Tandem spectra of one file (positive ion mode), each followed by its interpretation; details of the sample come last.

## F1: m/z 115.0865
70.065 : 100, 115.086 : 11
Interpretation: The ion is C5H11N2O+. This scan alone may not settle the call. Elutes at 14.3 min. Collision energy 50.
Candidates, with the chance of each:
  Ornithine, NCCCC(N)C(=O)O as [M+H-H2O]+ 0.30
  prolinamide, NC(=O)C1CCCN1 as [M+H]+ 0.07
  3-aminopiperidin-2-one, NC1CCCNC1=O as [M+H]+ 0.04
  none of these 0.59
Peak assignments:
  115.086 = precursor
  70.065 = C4H8N+

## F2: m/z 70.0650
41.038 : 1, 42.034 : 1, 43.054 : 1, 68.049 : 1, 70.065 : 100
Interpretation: The ion is C4H8N+. Possibly formed in the source. Elutes at 14.3 min. Collision energy 50.
Peak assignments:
  70.065 = precursor
  43.054 = C3H7+
  42.034 = C2H4N+
  41.038 = C3H5+

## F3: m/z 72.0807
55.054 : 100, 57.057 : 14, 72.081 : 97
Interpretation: The ion is C4H10N+. Elutes at 14.3 min. Collision energy 50.
Peak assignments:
  72.081 = precursor
  55.054 = C4H7+

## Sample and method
Sample origin: Escherichia coli
Mass spectrometer: Thermo Orbitrap Exploris 240
Time: 0 h
Dose: 4x MIC
Strain: clinical isolate
Material: culture supernatant
Dataset: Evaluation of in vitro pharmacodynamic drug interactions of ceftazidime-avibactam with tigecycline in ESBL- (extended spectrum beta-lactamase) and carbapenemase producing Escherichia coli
